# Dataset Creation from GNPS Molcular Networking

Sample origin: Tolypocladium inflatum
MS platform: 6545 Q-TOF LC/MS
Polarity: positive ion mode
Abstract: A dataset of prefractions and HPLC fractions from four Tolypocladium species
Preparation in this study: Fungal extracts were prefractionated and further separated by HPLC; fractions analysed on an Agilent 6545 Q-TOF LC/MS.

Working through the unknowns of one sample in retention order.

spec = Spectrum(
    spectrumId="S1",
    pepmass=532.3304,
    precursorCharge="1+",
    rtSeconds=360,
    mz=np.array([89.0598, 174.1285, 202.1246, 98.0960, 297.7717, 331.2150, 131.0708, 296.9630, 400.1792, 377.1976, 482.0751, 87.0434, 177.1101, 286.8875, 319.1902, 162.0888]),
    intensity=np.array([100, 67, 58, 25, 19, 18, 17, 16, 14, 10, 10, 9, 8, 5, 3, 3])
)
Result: Small ions: 98.0960 C6H12N+, 89.0598 C4H9O2+. Possible markers: 89.0598 (polyethylene glycol unit).

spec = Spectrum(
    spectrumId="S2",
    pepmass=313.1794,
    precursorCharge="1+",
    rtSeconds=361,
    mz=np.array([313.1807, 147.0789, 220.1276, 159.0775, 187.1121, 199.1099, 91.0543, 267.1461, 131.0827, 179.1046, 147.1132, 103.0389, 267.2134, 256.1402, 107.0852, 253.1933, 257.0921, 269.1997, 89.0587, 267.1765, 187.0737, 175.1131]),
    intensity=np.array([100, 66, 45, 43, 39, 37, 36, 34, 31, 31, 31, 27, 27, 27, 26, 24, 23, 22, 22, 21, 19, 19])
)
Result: Ion formula probably C20H25O3+. Much of the strong signal is not assigned to this ion.

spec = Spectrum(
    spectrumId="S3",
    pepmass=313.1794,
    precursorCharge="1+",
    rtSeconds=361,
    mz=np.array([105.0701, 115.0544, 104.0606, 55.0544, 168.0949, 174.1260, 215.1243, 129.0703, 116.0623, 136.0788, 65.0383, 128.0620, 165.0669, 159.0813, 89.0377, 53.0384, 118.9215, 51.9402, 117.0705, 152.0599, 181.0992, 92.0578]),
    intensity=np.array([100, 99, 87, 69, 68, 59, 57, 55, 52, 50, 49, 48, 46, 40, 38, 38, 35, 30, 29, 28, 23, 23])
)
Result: Composition C20H25O3+; not identified further.

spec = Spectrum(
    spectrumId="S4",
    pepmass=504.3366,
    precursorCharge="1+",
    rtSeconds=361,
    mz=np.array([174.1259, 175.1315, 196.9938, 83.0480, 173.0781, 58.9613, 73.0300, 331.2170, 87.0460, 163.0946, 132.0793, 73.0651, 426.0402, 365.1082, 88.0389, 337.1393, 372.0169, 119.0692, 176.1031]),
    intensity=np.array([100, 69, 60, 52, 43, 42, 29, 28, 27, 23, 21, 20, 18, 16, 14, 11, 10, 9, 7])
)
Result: Small ions: 88.0389 C3H6NO2+, 73.0651 C4H9O+.

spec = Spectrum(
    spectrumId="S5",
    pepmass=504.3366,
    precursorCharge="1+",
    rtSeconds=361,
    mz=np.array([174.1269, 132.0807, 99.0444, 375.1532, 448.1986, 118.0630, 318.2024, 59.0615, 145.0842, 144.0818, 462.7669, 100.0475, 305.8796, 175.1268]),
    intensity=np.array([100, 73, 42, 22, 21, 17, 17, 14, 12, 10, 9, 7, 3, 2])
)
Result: Small ions: 132.0807 C9H10N+, 99.0444 C5H7O2+.

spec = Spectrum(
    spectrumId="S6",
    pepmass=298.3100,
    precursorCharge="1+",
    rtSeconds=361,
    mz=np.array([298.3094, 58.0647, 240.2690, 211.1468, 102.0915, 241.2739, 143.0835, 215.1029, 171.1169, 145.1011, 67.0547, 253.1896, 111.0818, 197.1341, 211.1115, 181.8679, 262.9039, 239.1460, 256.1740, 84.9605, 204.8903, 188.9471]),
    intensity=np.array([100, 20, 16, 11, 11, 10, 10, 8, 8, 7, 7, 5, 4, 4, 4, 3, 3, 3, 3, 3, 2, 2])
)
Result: C19H40NO+; most likely C19H39NO as [M+H]+. No structure assigned.

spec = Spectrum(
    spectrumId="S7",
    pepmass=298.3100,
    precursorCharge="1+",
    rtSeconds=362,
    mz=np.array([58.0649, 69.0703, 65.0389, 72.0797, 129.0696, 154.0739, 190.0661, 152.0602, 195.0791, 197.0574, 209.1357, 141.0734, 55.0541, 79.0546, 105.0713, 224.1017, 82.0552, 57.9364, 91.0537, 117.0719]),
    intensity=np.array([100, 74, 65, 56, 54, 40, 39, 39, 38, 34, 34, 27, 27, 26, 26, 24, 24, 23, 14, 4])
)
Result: C19H40NO+; most likely C19H39NO as [M+H]+. No structure assigned.

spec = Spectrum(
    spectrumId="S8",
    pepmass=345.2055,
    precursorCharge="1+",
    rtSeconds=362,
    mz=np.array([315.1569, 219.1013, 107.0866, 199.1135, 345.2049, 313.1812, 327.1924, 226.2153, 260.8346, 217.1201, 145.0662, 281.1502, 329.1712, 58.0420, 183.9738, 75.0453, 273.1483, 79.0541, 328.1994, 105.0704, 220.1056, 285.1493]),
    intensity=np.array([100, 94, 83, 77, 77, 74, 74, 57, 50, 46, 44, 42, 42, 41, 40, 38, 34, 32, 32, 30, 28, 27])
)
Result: Ion formula probably C21H29O4+.

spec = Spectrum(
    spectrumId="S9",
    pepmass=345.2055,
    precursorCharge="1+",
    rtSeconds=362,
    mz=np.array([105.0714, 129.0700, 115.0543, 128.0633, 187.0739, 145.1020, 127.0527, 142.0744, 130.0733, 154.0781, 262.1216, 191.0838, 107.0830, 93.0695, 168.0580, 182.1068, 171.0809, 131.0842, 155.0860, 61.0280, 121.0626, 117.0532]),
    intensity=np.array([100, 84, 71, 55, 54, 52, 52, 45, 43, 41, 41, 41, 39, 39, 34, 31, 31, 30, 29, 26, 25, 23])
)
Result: C21H29O4+; most likely C21H28O4 as [M+H]+. No structure assigned.

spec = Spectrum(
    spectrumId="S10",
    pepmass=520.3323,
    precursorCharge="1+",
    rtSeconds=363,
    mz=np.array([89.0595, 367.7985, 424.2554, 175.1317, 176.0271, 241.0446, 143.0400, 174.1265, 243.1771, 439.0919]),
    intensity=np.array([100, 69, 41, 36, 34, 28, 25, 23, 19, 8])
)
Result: Likely undecaethylene glycol, OCCOCCOCCOCCOCCOCCOCCOCCOCCOCCOCCO (C22H46O12, [M+NH4]+).

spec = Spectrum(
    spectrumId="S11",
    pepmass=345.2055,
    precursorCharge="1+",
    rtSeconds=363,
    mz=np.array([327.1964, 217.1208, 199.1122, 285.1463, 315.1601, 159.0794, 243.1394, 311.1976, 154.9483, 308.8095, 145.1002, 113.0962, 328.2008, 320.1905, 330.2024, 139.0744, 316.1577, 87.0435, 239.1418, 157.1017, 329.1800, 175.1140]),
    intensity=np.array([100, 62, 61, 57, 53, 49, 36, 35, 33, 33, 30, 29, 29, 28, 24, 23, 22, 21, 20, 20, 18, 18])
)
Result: C21H29O4+; most likely C21H28O4 as [M+H]+. No structure assigned.

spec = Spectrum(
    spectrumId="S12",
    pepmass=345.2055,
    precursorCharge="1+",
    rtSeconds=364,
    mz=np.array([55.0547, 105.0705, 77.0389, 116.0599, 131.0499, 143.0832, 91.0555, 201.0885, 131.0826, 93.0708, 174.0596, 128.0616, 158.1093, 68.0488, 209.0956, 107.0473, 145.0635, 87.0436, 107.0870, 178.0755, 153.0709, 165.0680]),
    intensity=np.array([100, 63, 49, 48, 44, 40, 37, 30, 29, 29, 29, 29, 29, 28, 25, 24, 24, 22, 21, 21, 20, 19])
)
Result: Composition C21H29O4+; not identified further.

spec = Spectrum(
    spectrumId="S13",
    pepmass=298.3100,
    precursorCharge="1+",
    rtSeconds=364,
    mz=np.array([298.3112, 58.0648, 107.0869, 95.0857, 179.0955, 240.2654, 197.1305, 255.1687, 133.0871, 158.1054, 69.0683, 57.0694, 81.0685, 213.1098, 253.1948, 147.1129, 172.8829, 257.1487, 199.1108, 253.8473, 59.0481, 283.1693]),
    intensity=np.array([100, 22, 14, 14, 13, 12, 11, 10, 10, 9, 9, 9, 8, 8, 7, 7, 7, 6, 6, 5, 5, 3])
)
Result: C19H40NO+; most likely C19H39NO as [M+H]+. No structure assigned.

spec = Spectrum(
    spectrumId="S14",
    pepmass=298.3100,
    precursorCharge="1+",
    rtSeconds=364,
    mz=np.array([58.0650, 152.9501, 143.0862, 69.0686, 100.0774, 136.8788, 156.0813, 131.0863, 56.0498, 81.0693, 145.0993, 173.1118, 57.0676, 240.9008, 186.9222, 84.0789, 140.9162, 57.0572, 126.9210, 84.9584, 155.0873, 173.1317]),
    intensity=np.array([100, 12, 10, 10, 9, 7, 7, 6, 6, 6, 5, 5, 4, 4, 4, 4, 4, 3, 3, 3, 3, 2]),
    ion=["C3H8N+", "", "", "", "", "", "", "", "C3H6N+", "C6H9+", "", "", "", "", "", "", "", "", "", "", "", ""]
)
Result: C19H40NO+; most likely C19H39NO as [M+H]+. No structure assigned.

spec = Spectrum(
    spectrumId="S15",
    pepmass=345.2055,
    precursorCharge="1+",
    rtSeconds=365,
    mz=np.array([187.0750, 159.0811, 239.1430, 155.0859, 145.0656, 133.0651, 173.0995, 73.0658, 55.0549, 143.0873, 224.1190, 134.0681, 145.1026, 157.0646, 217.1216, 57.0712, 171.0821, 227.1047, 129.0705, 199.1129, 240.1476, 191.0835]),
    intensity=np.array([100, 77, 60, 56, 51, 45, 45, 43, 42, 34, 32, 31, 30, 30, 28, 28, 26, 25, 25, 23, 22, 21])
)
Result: Composition C21H29O4+; not identified further.

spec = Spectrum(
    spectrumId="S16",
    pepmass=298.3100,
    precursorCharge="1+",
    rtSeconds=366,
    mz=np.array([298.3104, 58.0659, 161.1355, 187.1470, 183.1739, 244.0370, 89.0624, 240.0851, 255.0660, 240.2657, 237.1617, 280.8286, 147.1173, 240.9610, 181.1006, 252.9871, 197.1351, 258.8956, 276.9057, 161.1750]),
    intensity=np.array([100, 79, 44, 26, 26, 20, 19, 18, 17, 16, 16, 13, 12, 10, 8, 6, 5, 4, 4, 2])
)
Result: C19H40NO+; most likely C19H39NO as [M+H]+. No structure assigned.

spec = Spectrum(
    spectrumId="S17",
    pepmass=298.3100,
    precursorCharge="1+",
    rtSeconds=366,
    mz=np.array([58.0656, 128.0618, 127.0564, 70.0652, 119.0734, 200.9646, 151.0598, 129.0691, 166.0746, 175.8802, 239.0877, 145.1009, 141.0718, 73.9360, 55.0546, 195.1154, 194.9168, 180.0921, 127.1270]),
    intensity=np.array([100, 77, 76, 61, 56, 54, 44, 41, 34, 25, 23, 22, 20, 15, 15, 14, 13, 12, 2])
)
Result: C19H40NO+; most likely C19H39NO as [M+H]+. No structure assigned.

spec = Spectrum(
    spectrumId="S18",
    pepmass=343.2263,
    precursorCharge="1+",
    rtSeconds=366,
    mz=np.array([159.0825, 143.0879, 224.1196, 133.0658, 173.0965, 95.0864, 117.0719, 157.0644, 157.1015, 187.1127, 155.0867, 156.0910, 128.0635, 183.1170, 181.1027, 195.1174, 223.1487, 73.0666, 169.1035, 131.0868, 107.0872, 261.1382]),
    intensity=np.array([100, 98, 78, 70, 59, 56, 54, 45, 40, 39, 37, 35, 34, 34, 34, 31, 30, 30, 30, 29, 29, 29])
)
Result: Ion formula probably C22H31O3+.

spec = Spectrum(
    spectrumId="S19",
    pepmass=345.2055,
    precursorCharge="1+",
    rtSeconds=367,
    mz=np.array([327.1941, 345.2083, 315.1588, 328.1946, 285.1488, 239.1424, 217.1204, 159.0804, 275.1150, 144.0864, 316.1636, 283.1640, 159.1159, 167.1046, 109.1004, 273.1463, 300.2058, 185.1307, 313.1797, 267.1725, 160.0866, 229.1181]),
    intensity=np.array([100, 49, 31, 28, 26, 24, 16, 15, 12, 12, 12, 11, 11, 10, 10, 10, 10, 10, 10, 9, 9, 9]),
    ion=["C21H27O3+ (H2O lost)", "precursor", "C19H23O4+ (C2H6 lost)", "", "C18H21O3+ (C3H8O lost)", "C17H19O+", "", "C11H11O+", "", "", "", "", "C12H15+", "", "C8H13+", "", "", "", "C20H25O3+ (CH4O lost)", "", "", ""]
)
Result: C21H29O4+; most likely C21H28O4 as [M+H]+. No structure assigned.
Ranked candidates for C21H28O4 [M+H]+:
- 21-hydroxypregn-4-ene-3,11,20-trione, CC12CCC(=O)C=C1CCC1C2C(=O)CC2(C)C(C(=O)CO)CCC12: 0.31
- 21-Deoxycortisone, CC(=O)C1(O)CCC2C3CCC4=CC(=O)CCC4(C)C3C(=O)CC21C: 0.23
- Anecortave, CC12CCC(=O)C=C1CCC1C2=CCC2(C)C1CCC2(O)C(=O)CO: 0.13
- none of these: 0.33

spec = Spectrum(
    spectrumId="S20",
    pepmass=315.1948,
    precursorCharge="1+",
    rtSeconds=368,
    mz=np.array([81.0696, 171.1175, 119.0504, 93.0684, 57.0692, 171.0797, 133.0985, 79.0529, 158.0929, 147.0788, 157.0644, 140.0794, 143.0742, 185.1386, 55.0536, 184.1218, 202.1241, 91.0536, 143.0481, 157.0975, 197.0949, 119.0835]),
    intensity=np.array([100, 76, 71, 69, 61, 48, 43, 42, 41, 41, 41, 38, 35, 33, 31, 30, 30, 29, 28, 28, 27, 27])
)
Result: Composition C20H27O3+; not identified further.

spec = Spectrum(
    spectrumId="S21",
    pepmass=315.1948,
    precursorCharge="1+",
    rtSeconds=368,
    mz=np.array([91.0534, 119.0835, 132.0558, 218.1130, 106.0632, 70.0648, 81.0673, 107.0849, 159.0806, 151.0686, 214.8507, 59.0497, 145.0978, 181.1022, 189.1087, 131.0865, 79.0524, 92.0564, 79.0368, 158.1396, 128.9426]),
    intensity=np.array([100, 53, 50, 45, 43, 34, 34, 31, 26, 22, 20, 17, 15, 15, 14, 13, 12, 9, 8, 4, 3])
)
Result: Small ions: 132.0558 C7H6N3+, 70.0648 C4H8N+. Possible markers: 70.0648 (proline immonium).

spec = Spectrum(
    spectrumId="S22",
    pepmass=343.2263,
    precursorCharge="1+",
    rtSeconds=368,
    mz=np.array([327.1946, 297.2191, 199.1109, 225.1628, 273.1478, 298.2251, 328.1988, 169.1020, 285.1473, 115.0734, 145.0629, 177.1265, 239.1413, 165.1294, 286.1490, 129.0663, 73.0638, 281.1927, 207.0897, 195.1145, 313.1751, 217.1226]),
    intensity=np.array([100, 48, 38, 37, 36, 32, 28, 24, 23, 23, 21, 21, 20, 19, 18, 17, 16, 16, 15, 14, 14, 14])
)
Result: Ion formula probably C22H31O3+.
